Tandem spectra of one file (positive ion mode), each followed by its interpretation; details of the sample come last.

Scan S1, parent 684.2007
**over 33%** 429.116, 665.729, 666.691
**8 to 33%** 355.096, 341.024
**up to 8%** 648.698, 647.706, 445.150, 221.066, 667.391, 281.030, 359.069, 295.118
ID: Likely siloxane background ion. A better scan would help confirm this. RT = 22.3 min

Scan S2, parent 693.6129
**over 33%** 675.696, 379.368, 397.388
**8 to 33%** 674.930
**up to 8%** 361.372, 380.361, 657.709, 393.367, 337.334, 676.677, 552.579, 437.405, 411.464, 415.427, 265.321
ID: Ion formula probably C42H81N2O5+. A better scan would help confirm this. RT = 22.6 min

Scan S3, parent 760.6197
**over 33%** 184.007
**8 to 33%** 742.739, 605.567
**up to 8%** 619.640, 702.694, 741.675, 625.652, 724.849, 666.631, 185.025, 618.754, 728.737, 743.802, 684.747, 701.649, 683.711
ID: Ion formula probably C43H87NO7P+. A better scan would help confirm this. RT = 22.5 min

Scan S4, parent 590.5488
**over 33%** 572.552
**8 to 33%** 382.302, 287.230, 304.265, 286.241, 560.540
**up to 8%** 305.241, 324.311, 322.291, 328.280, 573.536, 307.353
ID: Composition C38H72NO3+; not identified further. A better scan would help confirm this. Some main peaks are unassigned, so the spectrum may be mixed. RT = 22.3 min

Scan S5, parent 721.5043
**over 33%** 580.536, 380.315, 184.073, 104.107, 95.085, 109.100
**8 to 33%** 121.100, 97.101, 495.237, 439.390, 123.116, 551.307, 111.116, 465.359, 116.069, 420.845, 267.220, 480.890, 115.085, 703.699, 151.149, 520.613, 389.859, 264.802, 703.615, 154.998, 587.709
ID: By mass alone: 123.116 C9H15+, 121.100 C9H13+, 111.116 C8H15+, 109.100 C8H13+, 104.107 C5H14NO+, 97.101 C7H13+, 95.085 C7H11+. Possible markers: 104.107 (choline). No formula scored well. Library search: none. RT = 22.3 min

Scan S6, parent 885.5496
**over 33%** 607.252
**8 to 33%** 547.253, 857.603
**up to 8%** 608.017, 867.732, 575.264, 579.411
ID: Ion C55H73N4O6+, likely [M+H]+ of C55H72N4O6; structure open. RT = 22.3 min.
Ranked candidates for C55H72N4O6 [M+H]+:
Pheophytin-b, C=Cc1c(C)c2cc3nc(c4c5[nH]c(cc6nc(cc1[nH]2)C(C=O)=C6CC)c(C)c5C(=O)C4C(=O)OC)C(CCC(=O)OCC=C(C)CCCC(C)CCCC(C)CCCC(C)C)C3C (0.17)
C=Cc1c(C=O)c2cc3nc(c4c5[nH]c(cc6nc(cc1[nH]2)C(C)=C6CC)c(C)c5C(O)=C4C(=O)OC)C(CCC(=O)OCC=C(C)CCCC(C)CCCC(C)CCCC(C)C)C3C (0.07)
C=CC1=C(C)c2cc3[nH]c(c4c5nc(cc6[nH]c(cc1n2)c(C=O)c6CC)C(C)=C5C(=O)C4C(=O)OC)C(CCC(=O)OCC=C(C)CCCC(C)CCCC(C)CCCC(C)C)C3C (0.06)
C=CC1=C(C)c2cc3[nH]c(c4c5[nH]c(cc6nc(cc1n2)C(C=O)=C6CC)c(C)c5C(O)=C4C(=O)OC)C(CCC(=O)OCC=C(C)CCCC(C)CCCC(C)CCCC(C)C)C3C (0.04)
CCC1=C(C)c2cc3[nH]c(cc4nc(c5c6[nH]c(cc1n2)c(C)c6C(O)=C5C(=O)OC)C(CCC(=O)OCC=C(C)CCCC(C)CCCC(C)CCCC(C)C)=C4C)c(C)c3C(C)=O (0.04)
something else (0.62)
Peaks:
m/z 607.252 C35H35N4O6+
m/z 547.253 C30H35N4O6+

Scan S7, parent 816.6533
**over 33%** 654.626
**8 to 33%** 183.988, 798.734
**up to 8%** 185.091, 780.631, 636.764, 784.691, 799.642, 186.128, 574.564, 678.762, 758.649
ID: Ion formula probably C46H90NO10+. A better scan would help confirm this. RT = 22.5 min

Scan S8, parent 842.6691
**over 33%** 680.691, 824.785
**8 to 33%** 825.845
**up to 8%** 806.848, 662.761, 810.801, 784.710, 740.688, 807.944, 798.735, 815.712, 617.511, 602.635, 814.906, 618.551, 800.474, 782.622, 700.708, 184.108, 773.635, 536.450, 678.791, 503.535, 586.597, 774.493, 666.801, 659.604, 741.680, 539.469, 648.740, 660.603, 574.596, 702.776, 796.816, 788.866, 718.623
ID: Ion C48H92NO10+, likely [M+H]+ of C48H91NO10; structure open. A better scan would help confirm this. RT = 22.6 min.
Peaks:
m/z 680.691 C44H90NO3+ loss of C4H2O7

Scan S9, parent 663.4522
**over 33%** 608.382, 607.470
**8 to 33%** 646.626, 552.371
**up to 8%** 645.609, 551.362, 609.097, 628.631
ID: Ion formula probably C42H64O4P+. A better scan would help confirm this. Some main peaks are unassigned, so the spectrum may be mixed. RT = 22.4 min

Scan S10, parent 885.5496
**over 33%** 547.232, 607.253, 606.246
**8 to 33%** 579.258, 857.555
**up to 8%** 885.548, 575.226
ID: Tentatively Pheophytin-b, C=Cc1c(C)c2cc3nc(c4c5[nH]c(cc6nc(cc1[nH]2)C(C=O)=C6CC)c(C)c5C(=O)C4C(=O)OC)C(CCC(=O)OCC=C(C)CCCC(C)CCCC(C)CCCC(C)C)C3C or a related isomer (C55H72N4O6, [M+H]+). RT = 22.3 min.
Ranked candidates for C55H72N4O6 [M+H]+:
Pheophytin-b, C=Cc1c(C)c2cc3nc(c4c5[nH]c(cc6nc(cc1[nH]2)C(C=O)=C6CC)c(C)c5C(=O)C4C(=O)OC)C(CCC(=O)OCC=C(C)CCCC(C)CCCC(C)CCCC(C)C)C3C (0.67)
something else (0.33)
Peaks:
m/z 885.548 C55H73N4O6+ precursor
m/z 857.555 C54H73N4O5+ loss of CO
m/z 607.253 C35H35N4O6+
m/z 606.246 C35H34N4O6+•
m/z 579.258 C34H35N4O5+
m/z 547.232 C33H31N4O4+

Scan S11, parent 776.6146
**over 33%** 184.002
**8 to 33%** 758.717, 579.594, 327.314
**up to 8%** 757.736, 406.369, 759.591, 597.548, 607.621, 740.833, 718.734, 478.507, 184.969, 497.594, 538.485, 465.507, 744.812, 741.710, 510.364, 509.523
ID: Ion formula probably C43H87NO8P+. A better scan would help confirm this. RT = 22.6 min

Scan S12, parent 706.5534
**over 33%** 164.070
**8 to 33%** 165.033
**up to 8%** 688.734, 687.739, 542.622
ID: Tentative formulas, best first: C49H72NO2+ (74% of fragment height). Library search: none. RT = 22.3 min

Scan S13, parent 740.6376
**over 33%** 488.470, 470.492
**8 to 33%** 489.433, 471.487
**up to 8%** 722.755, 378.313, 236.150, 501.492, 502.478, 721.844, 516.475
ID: Composition C44H86NO7+; not identified further. A better scan would help confirm this. RT = 22.4 min

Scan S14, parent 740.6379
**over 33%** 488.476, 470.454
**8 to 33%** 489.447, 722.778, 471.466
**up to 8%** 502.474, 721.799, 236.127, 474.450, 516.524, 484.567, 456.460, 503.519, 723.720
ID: Composition C44H86NO7+; not identified further. A better scan would help confirm this. RT = 22.5 min

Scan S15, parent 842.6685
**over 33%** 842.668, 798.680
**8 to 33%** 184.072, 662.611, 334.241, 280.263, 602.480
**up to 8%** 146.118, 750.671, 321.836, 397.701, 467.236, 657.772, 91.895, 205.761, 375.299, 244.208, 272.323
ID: Precursor loses CO2 to 798.680. By mass alone: 146.118 C7H16NO2+. No formula scored well. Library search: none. RT = 22.4 min

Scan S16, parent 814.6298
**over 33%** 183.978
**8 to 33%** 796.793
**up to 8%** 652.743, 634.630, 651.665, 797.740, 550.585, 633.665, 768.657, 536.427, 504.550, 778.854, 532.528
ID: Ion formula probably C46H89NO8P+. A better scan would help confirm this. RT = 22.4 min

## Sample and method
Source given for the study: soil microbial community
Mass spectrometer: LTQ Orbitrap Velos Pro
Sample metadata: time: 90 min after wet-up; material: arid grassland soil; treatment: rewetting with water to 19% gravimetric water; method: LC-MS/MS positive mode, reversed-phase lipidomics
Data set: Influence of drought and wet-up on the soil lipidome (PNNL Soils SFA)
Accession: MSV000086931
